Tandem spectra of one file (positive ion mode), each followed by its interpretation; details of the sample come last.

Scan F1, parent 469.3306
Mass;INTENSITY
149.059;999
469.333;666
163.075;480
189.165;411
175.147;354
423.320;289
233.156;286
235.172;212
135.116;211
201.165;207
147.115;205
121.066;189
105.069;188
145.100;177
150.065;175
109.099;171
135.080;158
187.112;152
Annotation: The ion is C30H45O4+. This scan alone may not settle the call. Observed at 6.5 min.

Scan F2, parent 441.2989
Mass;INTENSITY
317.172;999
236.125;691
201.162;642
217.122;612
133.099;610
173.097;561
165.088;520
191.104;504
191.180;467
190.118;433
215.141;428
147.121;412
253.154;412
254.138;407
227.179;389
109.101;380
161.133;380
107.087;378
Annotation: Best ion formula, uncertain: C28H41O4+. Observed at 6.6 min.

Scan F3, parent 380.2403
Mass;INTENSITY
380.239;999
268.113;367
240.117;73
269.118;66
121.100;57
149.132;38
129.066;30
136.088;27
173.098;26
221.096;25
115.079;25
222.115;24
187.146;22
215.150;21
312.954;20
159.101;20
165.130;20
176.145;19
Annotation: Best ion formula, uncertain: C19H35NNaO5+. This scan alone may not settle the call. Observed at 6.4 min.

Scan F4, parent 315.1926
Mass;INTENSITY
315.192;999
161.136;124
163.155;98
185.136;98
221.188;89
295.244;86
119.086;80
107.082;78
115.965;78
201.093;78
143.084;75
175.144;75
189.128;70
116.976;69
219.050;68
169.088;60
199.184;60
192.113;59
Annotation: Best ion formula, uncertain: C18H28NaO3+. This scan alone may not settle the call. Observed at 6.5 min.

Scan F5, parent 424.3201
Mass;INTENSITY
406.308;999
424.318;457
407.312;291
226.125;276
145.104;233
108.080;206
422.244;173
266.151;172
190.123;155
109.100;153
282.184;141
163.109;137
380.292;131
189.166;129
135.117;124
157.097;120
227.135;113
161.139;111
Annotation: Best ion formula, uncertain: C28H42NO2+. Observed at 6.3 min.

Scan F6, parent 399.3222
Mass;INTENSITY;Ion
135.117;999;C10H15+
191.180;823;C14H23+
177.126;798;
147.117;766;C11H15+
195.138;765;C12H19O2+
133.101;657;C10H13+
107.089;641;
161.132;564;C12H17+
149.134;510;
203.177;465;
95.085;421;C7H11+
121.101;395;C9H13+
189.164;386;C14H21+
123.114;369;
209.153;354;C13H21O2+ (loss of C14H22)
204.189;353;
397.310;347;
109.101;322;C8H13+
Annotation: Best ion formula, uncertain: C27H43O2+. Observed at 6.8 min.

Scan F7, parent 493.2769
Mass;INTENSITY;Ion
493.276;999;C25H42NaO8+ precursor
433.255;480;C23H38NaO6+ (loss of C2H4O2)
239.128;190;C13H19O4+
373.238;166;C23H33O4+ (loss of C2H9NaO4)
261.109;166;C13H18NaO4+
321.140;156;
203.106;153;C13H15O2+
434.257;135;
276.162;132;
147.113;125;
207.065;123;C11H11O4+
175.110;112;C10H16NaO+
135.082;108;
381.149;101;
109.102;100;C8H13+
149.094;95;C8H14NaO+
203.142;86;C14H19O+
258.152;86;
Annotation: Best ion formula, uncertain: C25H42NaO8+. Observed at 6.7 min.

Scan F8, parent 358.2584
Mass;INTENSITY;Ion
158.117;999;C8H16NO2+
172.060;967;C7H10NO4+ (loss of C12H26O)
102.055;613;C4H8NO2+
154.049;351;C7H8NO3+
218.139;342;C10H20NO4+ (loss of C9H16O)
214.183;244;
100.041;226;
228.123;201;C11H18NO4+ (loss of C8H18O)
126.054;188;
159.120;147;
103.060;80;
155.053;80;
156.102;52;C8H14NO2+
284.182;46;
229.127;43;
282.312;42;
215.178;42;
310.322;41;
Annotation: Likely formula C19H35NO5 ([M+H]+, ion C19H36NO5+). Observed at 6.4 min.

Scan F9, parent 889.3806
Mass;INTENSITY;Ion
889.383;999;C43H62NaO18+ precursor
829.362;455;
769.339;168;
830.358;143;
387.228;134;C25H32NaO2+
447.250;90;C27H36NaO4+
327.208;86;
649.305;72;
223.151;57;
709.314;55;
529.255;50;C31H38NaO6+
831.350;50;
388.235;49;
448.258;47;
770.368;47;
169.099;43;
118.074;41;
710.331;39;
Annotation: Best ion formula, uncertain: C43H62NaO18+. Observed at 6.3 min.

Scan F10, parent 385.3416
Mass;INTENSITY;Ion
268.300;999;C18H38N+ (loss of C4H7NO3)
167.105;752;
310.310;745;C20H40NO+ (loss of C2H5NO2)
149.097;431;
107.086;367;C8H11+
292.300;347;C20H38N+ (loss of C2H7NO3)
195.099;273;
121.101;252;C9H13+
269.307;213;
123.116;201;C9H15+
213.112;193;
177.092;186;C11H13O2+
311.308;181;
163.147;113;
385.342;112;C22H45N2O3+ precursor
293.290;101;
95.084;93;
282.321;88;
Annotation: Best ion formula, uncertain: C22H45N2O3+. This scan alone may not settle the call. Observed at 6.6 min.

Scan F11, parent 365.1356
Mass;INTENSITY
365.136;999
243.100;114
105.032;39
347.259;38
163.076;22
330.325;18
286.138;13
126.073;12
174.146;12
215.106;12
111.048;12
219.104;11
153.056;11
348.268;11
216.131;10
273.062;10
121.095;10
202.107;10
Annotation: Best ion formula, uncertain: C20H22NaO5+. Observed at 6.2 min.

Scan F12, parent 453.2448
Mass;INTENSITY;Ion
157.085;999;C8H13O3+
199.097;660;C10H15O4+
453.244;245;C22H38NaO8+ precursor
139.075;185;C8H11O2+
135.117;127;C10H15+
281.098;123;
203.180;106;C15H23+
161.132;90;C12H17+
145.103;80;
159.114;75;
193.123;73;
233.149;72;
149.130;70;
238.138;66;
171.118;65;
200.096;60;
158.083;57;
121.104;57;
Annotation: Likely formula C22H38O8 ([M+Na]+, ion C22H38NaO8+). This scan alone may not settle the call. Observed at 6.5 min.

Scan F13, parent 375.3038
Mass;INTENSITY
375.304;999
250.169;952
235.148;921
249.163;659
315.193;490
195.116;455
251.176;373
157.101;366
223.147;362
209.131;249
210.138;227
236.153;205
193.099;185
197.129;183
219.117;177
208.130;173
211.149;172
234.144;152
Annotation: The ion is C28H39+. This scan alone may not settle the call. Observed at 6.6 min.

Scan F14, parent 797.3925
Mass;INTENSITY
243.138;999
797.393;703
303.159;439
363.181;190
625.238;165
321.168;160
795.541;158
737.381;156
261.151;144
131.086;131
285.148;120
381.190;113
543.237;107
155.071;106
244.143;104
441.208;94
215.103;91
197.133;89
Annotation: Small ions: 131.086 C10H11+. No confident formula. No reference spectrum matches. Observed at 6.8 min.

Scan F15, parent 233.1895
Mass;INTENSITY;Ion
233.189;999;C16H25O+ precursor
217.158;908;C15H21O+ (loss of CH4)
218.163;199;
201.126;81;
161.095;76;C11H13O+ (loss of C5H12)
202.133;68;
133.103;41;
203.144;41;C14H19O+ (loss of C2H6)
Annotation: Likely formula C16H24O ([M+H]+, ion C16H25O+). This scan alone may not settle the call. Observed at 6.6 min.

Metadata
Organism or sample type: Atta texana
Acquired on: maXis
Setting: fungus garden layer B
Method: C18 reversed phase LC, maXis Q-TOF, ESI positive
Material: fungus garden
Extract: dichloromethane-methanol (2:1)
Data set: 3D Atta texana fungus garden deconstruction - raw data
Keywords: Atta texana, Fungus-growing Atta texana
MassIVE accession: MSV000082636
